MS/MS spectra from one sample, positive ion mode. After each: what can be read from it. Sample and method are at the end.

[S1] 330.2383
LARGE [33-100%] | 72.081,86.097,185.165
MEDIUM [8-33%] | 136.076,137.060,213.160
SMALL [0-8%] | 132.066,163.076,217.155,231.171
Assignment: C16H32N3O4+; most likely C16H31N3O4 as [M+H]+. No structure assigned. RT 2.0 min.
Peaks: 231.171: C11H23N2O3+ (C5H9NO lost); 217.155: C10H21N2O3+ (C6H11NO lost); 213.160: C11H21N2O2+ (C5H11NO2 lost); 185.165: C10H21N2O+ (C6H11NO3 lost); 163.076: C10H11O2+ (C6H21N3O2 lost); 137.060: C8H9O2+ (C8H23N3O2 lost); 136.076: C8H10NO+ (C8H22N2O3 lost); 132.066: C5H10NO3+ (C11H22N2O lost); 86.097: C5H12N+; 72.081: C4H10N+
Possible structures for C16H31N3O4 [M+H]+ (probability): 0.11 Leu-Val-Val, CC(C)CC(N)C(=O)NC(C(=O)NC(C(=O)O)C(C)C)C(C)C; 0.05 Ile-Val-Val, CCC(C)C(N)C(=O)NC(C(=O)NC(C(=O)O)C(C)C)C(C)C; 0.05 Val-Ile-Val, CCC(C)C(NC(=O)C(N)C(C)C)C(=O)NC(C(=O)O)C(C)C; 0.03 Val-Leu-Val, CC(C)CC(NC(=O)C(N)C(C)C)C(=O)NC(C(=O)O)C(C)C; 0.76 other

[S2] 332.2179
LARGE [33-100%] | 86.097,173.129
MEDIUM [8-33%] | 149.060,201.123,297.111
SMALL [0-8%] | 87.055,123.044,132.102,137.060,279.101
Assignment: Tentatively Ser-Ile-Ile, CCC(C)C(NC(=O)C(NC(=O)C(N)CO)C(C)CC)C(=O)O or a related isomer (C15H29N3O5, [M+H]+). Class: Carboxylic acids and derivatives. RT 2.2 min.
Peaks: 201.123: C9H17N2O3+ (C6H13NO2 lost); 173.129: C8H17N2O2+ (C7H13NO3 lost); 149.060: C9H9O2+ (C6H21N3O3 lost); 137.060: C8H9O2+ (C7H21N3O3 lost); 132.102: C6H14NO2+; 123.044: C7H7O2+; 87.055: C3H7N2O+; 86.097: C5H12N+
Possible structures for C15H29N3O5 [M+H]+ (probability): 0.09 Ser-Ile-Ile, CCC(C)C(NC(=O)C(NC(=O)C(N)CO)C(C)CC)C(=O)O; 0.04 Ser-Leu-Leu, CC(C)CC(NC(=O)C(CC(C)C)NC(=O)C(N)CO)C(=O)O; 0.03 Ser-Ile-Leu, CCC(C)C(NC(=O)C(N)CO)C(=O)NC(CC(C)C)C(=O)O; 0.84 other

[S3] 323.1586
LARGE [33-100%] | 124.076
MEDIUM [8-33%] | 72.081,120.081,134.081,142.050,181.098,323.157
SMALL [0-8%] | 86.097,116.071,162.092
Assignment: Ion formula probably C16H23N2O5+. This scan alone may not settle the call. RT 2.1 min.
Peaks: 323.157: precursor; 181.098: C9H13N2O2+ (C7H10O3 lost); 162.092: C10H12NO+ (C6H11NO4 lost); 142.050: C6H8NO3+ (C10H15NO2 lost); 134.081: C5H12NO3+ (C11H11NO2 lost); 124.076: C7H10NO+ (C9H13NO4 lost); 120.081: C8H10N+; 116.071: C5H10NO2+; 86.097: C5H12N+; 72.081: C4H10N+

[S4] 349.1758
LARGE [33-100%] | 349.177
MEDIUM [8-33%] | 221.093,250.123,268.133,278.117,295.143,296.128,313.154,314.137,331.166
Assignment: C18H25N2O5+; most likely C18H24N2O5 as [M+H]+. No structure assigned. This scan alone may not settle the call. RT 2.3 min.
Peaks: 349.177: precursor; 331.166: C18H23N2O4+ (H2O lost); 313.154: C18H21N2O3+ (2 H2O lost); 296.128: C18H18NO3+ (2 H2O + NH3 lost); 295.143: C18H19N2O2+ (3 H2O lost); 278.117: C18H16NO2+ (H9NO3 lost); 268.133: C17H18NO2+ (CH7NO3 lost); 250.123: C17H16NO+ (CH9NO4 lost); 221.093: C11H13N2O3+ (C7H12O2 lost)

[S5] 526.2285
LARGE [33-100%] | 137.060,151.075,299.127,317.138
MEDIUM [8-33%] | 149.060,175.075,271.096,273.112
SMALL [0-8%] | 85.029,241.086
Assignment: Tentatively 4,7'-Epoxy-3'-methoxy-4',5,9,9'-lignanetetrol 9'-glucoside, COc1cc(C2Oc3c(O)cc(CCCO)cc3C2COC2OC(CO)C(O)C(O)C2O)ccc1O or a related isomer (C25H32O11, [M+NH4]+). Class: 2-arylbenzofuran flavonoids. RT 2.0 min.
Peaks: 317.138: C18H21O5+; 299.127: C18H19O4+; 273.112: C16H17O4+; 271.096: C16H15O4+; 241.086: C15H13O3+; 175.075: C11H11O2+; 151.075: C9H11O2+; 149.060: C9H9O2+; 137.060: C8H9O2+; 85.029: C4H5O2+
Possible structures for C25H32O11 [M+NH4]+ (probability): 0.28 4,7'-Epoxy-3'-methoxy-4',5,9,9'-lignanetetrol 9'-glucoside, COc1cc(C2Oc3c(O)cc(CCCO)cc3C2COC2OC(CO)C(O)C(O)C2O)ccc1O; 0.04 Massonianoside D, COc1cc(C2Oc3c(O)cc(CCCO)cc3C2CO)ccc1OC1OC(CO)C(O)C(O)C1O; 0.68 other

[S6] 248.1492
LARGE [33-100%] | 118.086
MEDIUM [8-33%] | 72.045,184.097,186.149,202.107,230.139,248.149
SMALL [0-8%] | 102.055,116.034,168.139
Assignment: Likely CCOC(=O)CCNC(=O)C(O)C(C)(C)CO (C11H21NO5, [M+H]+). Class: Carboxylic acids and derivatives. RT 2.1 min.
Peaks: 248.149: precursor; 230.139: C11H20NO4+ (H2O lost); 202.107: C9H16NO4+ (C2H6O lost); 186.149: C10H20NO2+ (CH2O3 lost); 184.097: C9H14NO3+ (C2H8O2 lost); 168.139: C10H18NO+ (CH4O4 lost); 118.086: C5H12NO2+ from *NCCC(=O)OCC; 116.034: C4H6NO3+ (C7H16O2 lost); 102.055: C4H8NO2+ (C7H14O3 lost); 72.045: C3H6NO+ (C8H16O4 lost)
Possible structures for C11H21NO5 [M+H]+ (probability): 0.74 CCOC(=O)CCNC(=O)C(O)C(C)(C)CO; 0.26 other

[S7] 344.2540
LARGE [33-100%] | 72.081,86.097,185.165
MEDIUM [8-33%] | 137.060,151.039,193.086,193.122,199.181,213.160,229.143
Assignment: Tentatively Val-Leu-Ile, CCC(C)C(NC(=O)C(CC(C)C)NC(=O)C(N)C(C)C)C(=O)O or a related isomer (C17H33N3O4, [M+H]+). Class: Polypeptides. RT 2.3 min.
Peaks: 229.143: C12H21O4+ (C5H13N3 lost); 213.160: C11H21N2O2+ (C6H13NO2 lost); 199.181: C11H23N2O+ (C6H11NO3 lost); 185.165: C10H21N2O+ (C7H13NO3 lost); 151.039: C8H7O3+ (C9H27N3O lost); 137.060: C8H9O2+; 86.097: C5H12N+; 72.081: C4H10N+
Possible structures for C17H33N3O4 [M+H]+ (probability): 0.06 Val-Ile-Ile, CCC(C)C(NC(=O)C(NC(=O)C(N)C(C)C)C(C)CC)C(=O)O; 0.04 Val-Ile-Leu, CCC(C)C(NC(=O)C(N)C(C)C)C(=O)NC(CC(C)C)C(=O)O; 0.03 Val-Leu-Ile, CCC(C)C(NC(=O)C(CC(C)C)NC(=O)C(N)C(C)C)C(=O)O; 0.87 other

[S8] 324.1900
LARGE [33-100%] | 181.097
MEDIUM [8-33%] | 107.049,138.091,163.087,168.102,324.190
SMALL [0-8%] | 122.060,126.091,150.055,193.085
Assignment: C14H27N3NaO4+; most likely C14H27N3O4 as [M+Na]+. No structure assigned. Another ion of the same compound would help confirm this. RT 2.2 min.
Peaks: 324.190: precursor; 193.085: C11H13O3+ (C3H14N3NaO lost); 181.097: C9H13N2O2+ (C5H14NNaO2 lost); 168.102: C9H14NO2+ (C5H13N2NaO2 lost); 163.087: C9H11N2O+ (C5H16NNaO3 lost); 150.055: C8H8NO2+ (C6H19N2NaO2 lost); 138.091: C8H12NO+ (C6H15N2NaO3 lost); 126.091: C7H12NO+ (C7H15N2NaO3 lost); 122.060: C7H8NO+; 107.049: C7H7O+

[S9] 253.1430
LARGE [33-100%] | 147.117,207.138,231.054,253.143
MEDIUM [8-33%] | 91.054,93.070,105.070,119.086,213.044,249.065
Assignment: Ion formula probably C14H21O4+. RT 2.3 min.
Peaks: 253.143: precursor; 207.138: C13H19O2+ (CH2O2 lost); 147.117: C11H15+ (C3H6O4 lost); 119.086: C9H11+ (C5H10O4 lost); 105.070: C8H9+ (C6H12O4 lost); 93.070: C7H9+ (C7H12O4 lost); 91.054: C7H7+ (C7H14O4 lost)

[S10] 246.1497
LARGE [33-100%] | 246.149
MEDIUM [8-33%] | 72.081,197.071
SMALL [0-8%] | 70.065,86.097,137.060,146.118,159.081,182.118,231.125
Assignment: Fragments with one fitting formula: 86.097 C5H12N+, 72.081 C4H10N+, 70.065 C4H8N+. Commonly read as 86.097 (leucine or isoleucine immonium), 70.065 (proline immonium), though other structures fit. RT 2.2 min.

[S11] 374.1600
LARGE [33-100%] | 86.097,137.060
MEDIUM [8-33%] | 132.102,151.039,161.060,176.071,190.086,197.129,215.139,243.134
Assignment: Ion formula probably C20H24NO6+. RT 2.3 min.
Peaks: 190.086: C11H12NO2+ (C9H12O4 lost); 176.071: C10H10NO2+ (C10H14O4 lost); 161.060: C10H9O2+; 151.039: C8H7O3+; 137.060: C8H9O2+; 132.102: C6H14NO2+; 86.097: C5H12N+

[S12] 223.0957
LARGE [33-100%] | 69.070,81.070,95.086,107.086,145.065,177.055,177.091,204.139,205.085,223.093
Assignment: Mass differences fit H2O to 205.085, CH2O2 to 177.091, C2H6O to 177.055. Fragments with one fitting formula: 107.086 C8H11+, 95.086 C7H11+, 81.070 C6H9+, 69.070 C5H9+. RT 2.1 min.

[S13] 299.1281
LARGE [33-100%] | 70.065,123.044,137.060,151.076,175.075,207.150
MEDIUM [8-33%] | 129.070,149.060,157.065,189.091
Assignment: Fragments with one fitting formula: 129.070 C10H9+, 70.065 C4H8N+. Commonly read as 70.065 (proline immonium), though other structures fit. RT 2.0 min.

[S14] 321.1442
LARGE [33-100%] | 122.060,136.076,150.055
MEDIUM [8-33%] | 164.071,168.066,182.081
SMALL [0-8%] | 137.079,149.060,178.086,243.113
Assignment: Ion formula probably C16H21N2O5+. The call may need more than this one scan. RT 2.2 min.
Peaks: 243.113: C14H15N2O2+ (C2H6O3 lost); 182.081: C9H12NO3+ (C7H9NO2 lost); 168.066: C8H10NO3+ (C8H11NO2 lost); 164.071: C9H10NO2+ (C7H11NO3 lost); 150.055: C8H8NO2+ (C8H13NO3 lost); 136.076: C8H10NO+ (C8H11NO4 lost); 122.060: C7H8NO+ (C9H13NO4 lost)

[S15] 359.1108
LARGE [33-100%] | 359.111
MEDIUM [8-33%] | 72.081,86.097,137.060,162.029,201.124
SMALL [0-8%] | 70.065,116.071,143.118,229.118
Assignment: Fragments with one fitting formula: 116.071 C5H10NO2+, 86.097 C5H12N+, 72.081 C4H10N+, 70.065 C4H8N+. Commonly read as 86.097 (leucine or isoleucine immonium), 70.065 (proline immonium), though other structures fit. RT 2.0 min.

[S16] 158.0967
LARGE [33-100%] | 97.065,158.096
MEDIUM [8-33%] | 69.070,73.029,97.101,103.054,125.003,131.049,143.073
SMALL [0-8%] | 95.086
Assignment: Ion formula probably C11H12N+. This scan alone may not settle the call. RT 2.0 min.

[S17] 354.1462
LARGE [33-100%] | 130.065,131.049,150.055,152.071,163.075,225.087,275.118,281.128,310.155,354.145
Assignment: C19H20N3O4+; most likely C19H19N3O4 as [M+H]+. No structure assigned. RT 2.1 min.
Peaks: 354.145: precursor; 310.155: C18H20N3O2+ (CO2 lost); 281.128: C17H17N2O2+ (C2H3NO2 lost); 275.118: C18H15N2O+ (CH5NO3 lost); 225.087: C10H13N2O4+ (C9H7N lost); 163.075: C10H11O2+ (C9H9N3O2 lost); 152.071: C8H10NO2+; 150.055: C8H8NO2+; 131.049: C9H7O+; 130.065: C9H8N+
Possible structures for C19H19N3O4 [M+H]+ (probability): 0.46 Cc1ncc(CO)c(C2NC(C(=O)O)Cc3c2[nH]c2ccccc32)c1O; 0.09 Cc1ncc(CO)c(C=NC(Cc2c[nH]c3ccccc23)C(=O)O)c1O; 0.03 O=C(O)C1=CC(=CC=NC(Cc2c[nH]c3ccccc23)C(=O)O)CCN1; 0.42 other

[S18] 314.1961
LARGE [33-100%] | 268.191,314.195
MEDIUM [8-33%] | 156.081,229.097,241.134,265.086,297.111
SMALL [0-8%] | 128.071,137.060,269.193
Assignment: Ion formula probably C16H28NO5+. This scan alone may not settle the call. RT 2.2 min.
Peaks: 314.195: precursor; 268.191: C15H26NO3+ (CH2O2 lost); 156.081: C11H10N+ (C5H18O5 lost); 137.060: C8H9O2+ (C8H19NO3 lost); 128.071: C6H10NO2+ (C10H18O3 lost)

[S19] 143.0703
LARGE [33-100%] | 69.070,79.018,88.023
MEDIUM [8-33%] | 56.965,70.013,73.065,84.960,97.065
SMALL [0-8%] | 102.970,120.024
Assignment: C7H11O3+; most likely C7H10O3 as [M+H]+. No structure assigned. RT 2.1 min.
Peaks: 97.065: C6H9O+ (CH2O2 lost); 79.018: C5H3O+ (C2H8O2 lost); 73.065: C4H9O+ (C3H2O2 lost); 69.070: C5H9+ (C2H2O3 lost)

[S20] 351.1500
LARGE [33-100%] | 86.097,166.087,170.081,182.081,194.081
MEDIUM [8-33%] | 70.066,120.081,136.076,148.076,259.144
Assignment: Formula candidates: C12H23N4O8+, score 0.48; C16H23N4O3S+, score 0.25. Fragments with one fitting formula: 136.076 C8H10NO+, 120.081 C8H10N+, 86.097 C5H12N+, 70.066 C4H8N+. Commonly read as 136.076 (tyrosine immonium), 120.081 (phenylalanine immonium), 86.097 (leucine or isoleucine immonium), though other structures fit. RT 2.1 min.

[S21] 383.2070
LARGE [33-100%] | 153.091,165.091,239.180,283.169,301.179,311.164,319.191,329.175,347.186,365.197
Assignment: Formula candidates: C21H27N4O3+, score 0.40. Mass differences fit H2O to 365.197, 2 H2O to 347.186, 3 H2O to 329.175, CH2O2 + H2O to 319.191. RT 2.3 min.

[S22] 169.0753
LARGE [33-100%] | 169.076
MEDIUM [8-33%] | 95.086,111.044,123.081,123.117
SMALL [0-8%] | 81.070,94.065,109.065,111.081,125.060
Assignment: Fragments with one fitting formula: 95.086 C7H11+, 94.065 C6H8N+. RT 2.1 min.

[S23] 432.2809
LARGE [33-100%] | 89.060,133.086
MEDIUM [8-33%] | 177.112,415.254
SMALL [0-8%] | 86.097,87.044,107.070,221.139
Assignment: Likely Nonaethylene glycol, OCCOCCOCCOCCOCCOCCOCCOCCOCCO (C18H38O10, [M+NH4]+). Class: Organooxygen compounds. RT 2.1 min.
Peaks: 415.254: C18H39O10+ (NH3 lost); 177.112: C8H17O4+ from *CCOCCOCCOCCO; 133.086: C6H13O3+ from *CCOCCOCCO; 89.060: C4H9O2+ from *CCOCCO; 87.044: C4H7O2+
Possible structures for C18H38O10 [M+NH4]+ (probability): 0.88 Nonaethylene glycol, OCCOCCOCCOCCOCCOCCOCCOCCOCCO; 0.12 other

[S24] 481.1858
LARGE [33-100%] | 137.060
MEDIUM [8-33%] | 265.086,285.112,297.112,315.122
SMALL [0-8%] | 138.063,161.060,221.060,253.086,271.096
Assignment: Ion formula probably C27H29O8+. RT 2.1 min.
Peaks: 315.122: C18H19O5+ (C9H10O3 lost); 297.112: C18H17O4+ (C9H12O4 lost); 285.112: C17H17O4+ (C10H12O4 lost); 265.086: C17H13O3+; 137.060: C8H9O2+

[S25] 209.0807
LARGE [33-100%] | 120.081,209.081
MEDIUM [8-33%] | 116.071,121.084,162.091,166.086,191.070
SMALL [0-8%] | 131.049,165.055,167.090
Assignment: Mass differences fit H2O to 191.070. Fragments with one fitting formula: 116.071 C5H10NO2+. RT 2.3 min.

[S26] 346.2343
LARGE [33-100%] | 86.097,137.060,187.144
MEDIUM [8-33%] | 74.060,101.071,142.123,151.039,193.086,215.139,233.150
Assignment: Tentatively Thr-Leu-Ile, CCC(C)C(NC(=O)C(CC(C)C)NC(=O)C(N)C(C)O)C(=O)O or a related isomer (C16H31N3O5, [M+H]+). Class: Polypeptides. RT 2.3 min.
Peaks: 233.150: C10H21N2O4+ (C6H11NO lost); 215.139: C10H19N2O3+ (C6H13NO2 lost); 187.144: C9H19N2O2+ (C7H13NO3 lost); 151.039: C8H7O3+ (C8H25N3O2 lost); 142.123: C8H16NO+; 137.060: C8H9O2+; 101.071: C4H9N2O+; 86.097: C5H12N+; 74.060: C3H8NO+
Possible structures for C16H31N3O5 [M+H]+ (probability): 0.18 Thr-Ile-Ile, CCC(C)C(NC(=O)C(NC(=O)C(N)C(C)O)C(C)CC)C(=O)O; 0.05 Thr-Leu-Ile, CCC(C)C(NC(=O)C(CC(C)C)NC(=O)C(N)C(C)O)C(=O)O; 0.04 Thr-Ile-Leu, CCC(C)C(NC(=O)C(N)C(C)O)C(=O)NC(CC(C)C)C(=O)O; 0.73 other

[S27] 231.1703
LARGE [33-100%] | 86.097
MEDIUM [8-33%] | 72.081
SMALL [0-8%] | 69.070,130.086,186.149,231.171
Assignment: Tentatively H-Ile-Val-OH, CCC(C)C(N)C(=O)NC(C(=O)O)C(C)C or a related isomer (C11H22N2O3, [M+H]+). Class: Carboxylic acids and derivatives. RT 2.2 min.
Peaks: 231.171: precursor; 130.086: C6H12NO2+ (C5H11NO lost); 86.097: C5H12N+ (C6H11NO3 lost); 72.081: C4H10N+ (C7H13NO3 lost); 69.070: C5H9+ (C6H14N2O3 lost)
Possible structures for C11H22N2O3 [M+H]+ (probability): 0.52 H-Ile-Val-OH, CCC(C)C(N)C(=O)NC(C(=O)O)C(C)C; 0.06 Leucylvaline, CC(C)CC(N)C(=O)NC(C(=O)O)C(C)C; 0.42 other

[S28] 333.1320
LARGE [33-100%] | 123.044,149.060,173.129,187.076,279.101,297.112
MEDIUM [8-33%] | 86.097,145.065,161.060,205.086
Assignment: Mass differences fit 2 H2O to 297.112, 3 H2O to 279.101, C6H10O4 to 187.076. Fragments with one fitting formula: 86.097 C5H12N+. Commonly read as 86.097 (leucine or isoleucine immonium), though other structures fit. RT 2.2 min.

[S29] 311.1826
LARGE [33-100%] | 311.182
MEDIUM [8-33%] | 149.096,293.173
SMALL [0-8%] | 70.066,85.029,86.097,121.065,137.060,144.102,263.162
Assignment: Mass differences fit H2O to 293.173. Fragments with one fitting formula: 86.097 C5H12N+, 85.029 C4H5O2+, 70.066 C4H8N+. Commonly read as 70.066 (proline immonium), though other structures fit. RT 2.1 min.

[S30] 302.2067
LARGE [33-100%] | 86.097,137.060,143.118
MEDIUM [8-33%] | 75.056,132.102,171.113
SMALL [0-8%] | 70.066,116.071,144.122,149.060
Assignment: C14H28N3O4+; most likely C14H27N3O4 as [M+H]+. No structure assigned. RT 2.2 min.
Peaks: 171.113: C8H15N2O2+ (C6H13NO2 lost); 143.118: C7H15N2O+ (C7H13NO3 lost); 137.060: C8H9O2+ (C6H19N3O2 lost); 132.102: C6H14NO2+ (C8H14N2O2 lost); 86.097: C5H12N+; 75.056: C2H7N2O+
Possible structures for C14H27N3O4 [M+H]+ (probability): 0.18 Ala-Val-Leu, CC(C)CC(NC(=O)C(NC(=O)C(C)N)C(C)C)C(=O)O; 0.09 Ala-Val-Ile, CCC(C)C(NC(=O)C(NC(=O)C(C)N)C(C)C)C(=O)O; 0.73 other

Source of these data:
Organism or sample type: Homo sapiens
MS platform: Q Exactive
Preparation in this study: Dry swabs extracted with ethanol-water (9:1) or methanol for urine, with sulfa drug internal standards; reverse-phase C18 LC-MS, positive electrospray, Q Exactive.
Clinical group: healthy
Extract: ethanol-water (9:1)
Material: feces
Method: C18 positive ESI, Q Exactive
Title: Amerindians UrbanizationGradient
